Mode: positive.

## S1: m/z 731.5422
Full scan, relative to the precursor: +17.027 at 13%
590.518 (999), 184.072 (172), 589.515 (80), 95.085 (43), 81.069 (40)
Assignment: Ion formula probably C40H77NO8P+. What was isolated is the M+1 isotope of that ion. RT = 11.3 min Collision energy 27.

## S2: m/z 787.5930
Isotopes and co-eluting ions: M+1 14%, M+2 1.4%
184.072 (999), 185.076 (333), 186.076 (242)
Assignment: Ion formula probably C43H84N2O8P+. This ion alone may not settle the call. RT = 11.3 min Collision energy 27.
Peak assignments: 184.072 = C5H15NO4P+

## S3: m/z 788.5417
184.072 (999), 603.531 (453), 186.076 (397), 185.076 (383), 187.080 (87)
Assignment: Probably PS 36:2, C42H78NO10P, as [M+H]+. The spectrum may be mixed. RT = 11.2 min Collision energy 27.
Peak assignments: 184.072 = C5H15NO4P+; 603.531 = C39H71O4+

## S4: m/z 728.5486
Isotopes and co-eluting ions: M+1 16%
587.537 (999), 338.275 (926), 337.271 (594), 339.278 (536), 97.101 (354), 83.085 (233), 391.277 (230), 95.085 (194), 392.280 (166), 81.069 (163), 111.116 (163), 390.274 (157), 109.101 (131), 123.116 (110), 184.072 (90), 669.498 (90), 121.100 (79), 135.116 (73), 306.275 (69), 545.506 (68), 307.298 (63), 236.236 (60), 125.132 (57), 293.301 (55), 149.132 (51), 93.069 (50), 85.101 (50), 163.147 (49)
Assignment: Ion formula probably C41H77NO7P+. What was isolated is the M+2 isotope of that ion. RT = 11.4 min Collision energy 27.

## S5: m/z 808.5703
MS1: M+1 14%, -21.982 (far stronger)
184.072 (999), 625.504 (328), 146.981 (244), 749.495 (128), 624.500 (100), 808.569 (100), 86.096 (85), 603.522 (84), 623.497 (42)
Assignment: Ion formula probably C42H83NO11P+. This spectrum alone may not be enough to confirm it. RT = 11.3 min Collision energy 27.
Peak assignments: 86.096 = C5H12N+; 184.072 = C5H15NO4P+; 623.497 = C34H72O7P+; 625.504 = C40H67NO4+•; 749.495 = C39H74O11P+; 808.569 = C42H83NO11P+ precursor
Structure candidates for C42H82NO11P [M+H]+, most likely first: 24% CCCCCCCCCCCCCCCC(=O)OCC(COP(=O)([O-])OCC[N+](C)(C)C)OC(=O)CCCCCCCC1OOC(CCCCCCCC)O1; 76% not listed

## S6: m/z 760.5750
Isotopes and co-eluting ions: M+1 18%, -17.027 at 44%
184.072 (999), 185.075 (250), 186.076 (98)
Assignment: [M+H]+ of PC 34:2, C42H80NO8P. What was isolated is the M+2 isotope of that ion. RT = 11.2 min Collision energy 27.

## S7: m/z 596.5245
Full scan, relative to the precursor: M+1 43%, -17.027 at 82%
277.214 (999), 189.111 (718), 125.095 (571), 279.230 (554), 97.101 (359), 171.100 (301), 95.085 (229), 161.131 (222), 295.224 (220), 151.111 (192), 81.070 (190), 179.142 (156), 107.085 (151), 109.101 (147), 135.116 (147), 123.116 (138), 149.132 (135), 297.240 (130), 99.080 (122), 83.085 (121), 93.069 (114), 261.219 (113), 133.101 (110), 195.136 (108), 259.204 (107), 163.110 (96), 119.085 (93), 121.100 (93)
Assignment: Ion formula probably C36H70NO5+. This spectrum alone may not be enough to confirm it. RT = 11.3 min Collision energy 27.
Peak assignments: 81.070 = C6H9+; 83.085 = C6H11+; 93.069 = C7H9+; 95.085 = C7H11+; 97.101 = C7H13+; 99.080 = C6H11O+; 107.085 = C8H11+; 109.101 = C8H13+; 119.085 = C9H11+; 121.100 = C9H13+; 123.116 = C9H15+; 125.095 = C8H13O+; 133.101 = C10H13+; 135.116 = C10H15+; 149.132 = C11H17+; 151.111 = C10H15O+; 161.131 = C12H17+; 163.110 = C11H15O+; 171.100 = C9H15O3+; 179.142 = C12H19O+; 189.111 = C9H17O4+; 195.136 = C12H19O2+; 259.204 = C18H27O+; 261.219 = C18H29O+; 277.214 = C18H29O2+; 279.230 = C18H31O2+; 295.224 = C18H31O3+; 297.240 = C18H33O3+

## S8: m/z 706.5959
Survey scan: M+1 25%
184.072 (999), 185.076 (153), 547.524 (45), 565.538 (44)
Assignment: Ion formula probably C39H82N2O6P+. What was isolated is the M+1 isotope of that ion. RT = 11.2 min Collision energy 27.

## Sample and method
Sample origin: Helicoverpa armigera
MS platform: Thermo Fusion Tribrid Orbitrap
This injection: material: whole larvae; time: late response (48 h); method: positive mode; treatment: artificial diet (control); medium: artificial diet; chromatography: Reversed phase; ACQUITY UPLC HSS T3 (100 x 2.1mm,1.8um)
Study: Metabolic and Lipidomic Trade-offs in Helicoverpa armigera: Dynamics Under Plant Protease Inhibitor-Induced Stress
